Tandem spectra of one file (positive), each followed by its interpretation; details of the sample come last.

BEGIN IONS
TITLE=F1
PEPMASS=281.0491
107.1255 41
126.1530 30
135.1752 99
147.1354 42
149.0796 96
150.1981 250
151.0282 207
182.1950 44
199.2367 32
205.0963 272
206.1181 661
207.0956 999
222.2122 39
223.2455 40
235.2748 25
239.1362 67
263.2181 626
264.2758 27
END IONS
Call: Tentative composition C13H14ClN2OS+. A better scan would help confirm this. Some main peaks are unassigned, so the spectrum may be mixed. Observed at 3406 s.

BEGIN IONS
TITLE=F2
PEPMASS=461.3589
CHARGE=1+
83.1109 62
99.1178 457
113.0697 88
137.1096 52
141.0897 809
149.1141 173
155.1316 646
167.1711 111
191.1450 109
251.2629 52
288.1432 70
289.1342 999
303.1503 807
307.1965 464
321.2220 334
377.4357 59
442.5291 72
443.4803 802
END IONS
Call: The ion is C29H49O4+. A better scan would help confirm this. Some main peaks are unassigned, so the spectrum may be mixed. Observed at 3454 s.

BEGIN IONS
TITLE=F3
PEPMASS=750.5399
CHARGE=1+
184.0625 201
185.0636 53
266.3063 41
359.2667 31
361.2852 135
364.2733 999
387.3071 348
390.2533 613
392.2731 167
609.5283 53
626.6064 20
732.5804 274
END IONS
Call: Tentative composition C43H77NO7P+. A better scan would help confirm this. Observed at 3421 s.
Annotated peaks: 361.2852 C20H42O3P+

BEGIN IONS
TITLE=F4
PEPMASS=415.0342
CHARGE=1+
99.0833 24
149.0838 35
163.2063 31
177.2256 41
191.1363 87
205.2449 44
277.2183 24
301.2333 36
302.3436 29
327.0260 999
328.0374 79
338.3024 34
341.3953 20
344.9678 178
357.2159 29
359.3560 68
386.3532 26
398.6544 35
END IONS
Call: Reads as inorganic or metal-containing ion. A better scan would help confirm this. Observed at 3399 s.

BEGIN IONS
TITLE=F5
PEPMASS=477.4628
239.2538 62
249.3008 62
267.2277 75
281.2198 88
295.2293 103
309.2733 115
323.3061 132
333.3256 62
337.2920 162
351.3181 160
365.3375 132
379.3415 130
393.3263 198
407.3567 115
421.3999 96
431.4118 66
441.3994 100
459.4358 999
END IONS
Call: The ion is C32H61O2+. A better scan would help confirm this. Some main peaks are unassigned, so the spectrum may be mixed. Observed at 3446 s.

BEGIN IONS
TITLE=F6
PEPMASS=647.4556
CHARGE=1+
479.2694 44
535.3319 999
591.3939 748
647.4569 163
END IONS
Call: [M+H]+ of C42H63O3P, probably Irgafos 168, CC(C)(C)c1ccc(OP(Oc2ccc(C(C)(C)C)cc2C(C)(C)C)Oc2ccc(C(C)(C)C)cc2C(C)(C)C)c(C(C)(C)C)c1. Observed at 3411 s.
Structure candidates for C42H63O3P [M+H]+, most likely first: 0.83 Irgafos 168, CC(C)(C)c1ccc(OP(Oc2ccc(C(C)(C)C)cc2C(C)(C)C)Oc2ccc(C(C)(C)C)cc2C(C)(C)C)c(C(C)(C)C)c1; 0.17 none of these
Annotated peaks: 479.2694 C30H40O3P+; 535.3319 C34H48O3P+; 591.3939 C38H56O3P+ (C4H8 lost); 647.4569 precursor

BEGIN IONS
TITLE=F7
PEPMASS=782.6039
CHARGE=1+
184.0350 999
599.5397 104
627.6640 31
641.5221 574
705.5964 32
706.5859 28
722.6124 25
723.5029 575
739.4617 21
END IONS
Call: Tentative composition C45H85NO7P+. A better scan would help confirm this. Observed at 3436 s.

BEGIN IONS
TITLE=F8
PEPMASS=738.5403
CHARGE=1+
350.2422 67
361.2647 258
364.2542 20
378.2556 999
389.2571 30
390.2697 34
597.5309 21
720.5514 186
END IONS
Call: Tentative composition C42H77NO7P+. A better scan would help confirm this. Observed at 3413 s.
Annotated peaks: 350.2422 C17H37NO4P+

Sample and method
Sample origin: Homo sapiens
MS platform: LTQ Orbitrap Velos
Extract: MPLEx chloroform phase (lipids)
Time: 36 h
Material: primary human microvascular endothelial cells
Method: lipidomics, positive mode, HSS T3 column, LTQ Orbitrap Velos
Treatment: icMERS-CoV infection
Project: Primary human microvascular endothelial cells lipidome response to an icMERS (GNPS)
